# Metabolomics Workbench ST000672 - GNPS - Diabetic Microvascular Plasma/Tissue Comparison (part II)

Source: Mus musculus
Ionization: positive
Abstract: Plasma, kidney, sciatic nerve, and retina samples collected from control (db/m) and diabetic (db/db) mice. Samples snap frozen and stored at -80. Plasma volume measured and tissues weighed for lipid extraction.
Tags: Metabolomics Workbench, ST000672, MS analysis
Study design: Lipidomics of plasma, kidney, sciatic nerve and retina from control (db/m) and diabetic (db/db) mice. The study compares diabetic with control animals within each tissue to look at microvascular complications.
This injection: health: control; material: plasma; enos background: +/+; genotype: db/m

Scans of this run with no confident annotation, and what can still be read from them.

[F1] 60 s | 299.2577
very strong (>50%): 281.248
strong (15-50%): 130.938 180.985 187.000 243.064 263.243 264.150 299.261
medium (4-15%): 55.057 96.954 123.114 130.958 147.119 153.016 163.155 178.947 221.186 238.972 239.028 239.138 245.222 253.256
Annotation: Ion C18H35O3+, likely [M+H]+ of C18H34O3; structure open.

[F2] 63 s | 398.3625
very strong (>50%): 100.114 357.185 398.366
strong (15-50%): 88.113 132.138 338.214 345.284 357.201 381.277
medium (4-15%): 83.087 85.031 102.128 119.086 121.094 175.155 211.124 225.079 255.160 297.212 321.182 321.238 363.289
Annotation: Ion formula C24H48NO3+; adduct and structure open.

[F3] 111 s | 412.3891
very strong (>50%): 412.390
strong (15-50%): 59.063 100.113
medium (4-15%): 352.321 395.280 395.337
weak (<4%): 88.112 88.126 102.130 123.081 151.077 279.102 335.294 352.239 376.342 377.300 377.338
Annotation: Small ions: 100.113 C6H14N+, 88.112 C5H14N+. No confident formula. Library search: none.

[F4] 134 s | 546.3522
very strong (>50%): 546.353 [precursor]
strong (15-50%): 487.280 [C23H45NaO7P+ (C3H9N lost)]
medium (4-15%): 146.982 [C2H5NaO4P+] 341.307 [C21H41O3+]
weak (<4%): 104.107
Annotation: Likely the lipid LPC 18:0 (C26H54NO7P, [M+Na]+). (p = 0.74)

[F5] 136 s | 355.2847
very strong (>50%): 263.237 [C18H31O+ (C3H8O3 lost)] 295.195 355.286 [precursor]
strong (15-50%): 245.228 [C18H29+] 337.277 [C21H37O3+ (H2O lost)]
medium (4-15%): 67.057 81.071 95.087 109.103 [C8H13+] 121.102 [C9H13+] 123.119 133.100 135.117 [C10H15+] 149.132 161.134 163.149 [C12H19+] 175.149 [C13H19+]
weak (<4%): 119.087 147.117 151.150 189.164 281.250
Annotation: Ion formula C21H39O4+; adduct and structure open. Class: Fatty Acyls. (p = 1.00)

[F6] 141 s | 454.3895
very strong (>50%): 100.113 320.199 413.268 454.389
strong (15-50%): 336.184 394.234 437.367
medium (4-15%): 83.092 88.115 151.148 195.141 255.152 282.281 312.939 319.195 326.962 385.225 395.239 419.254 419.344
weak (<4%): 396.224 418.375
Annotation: Losses from the precursor: NH3 to 437.367. Small ions: 151.148 C11H19+, 100.113 C6H14N+. No confident formula. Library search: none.

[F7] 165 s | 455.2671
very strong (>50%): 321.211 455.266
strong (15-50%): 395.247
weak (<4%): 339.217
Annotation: Losses from the precursor: C2H4O2 to 395.247. Tentative formulas, best first: C21H43O8S+ (94% of fragment height). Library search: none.

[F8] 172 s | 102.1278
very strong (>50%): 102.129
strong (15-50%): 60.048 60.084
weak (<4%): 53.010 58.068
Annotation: Ion formula probably C6H16N+.
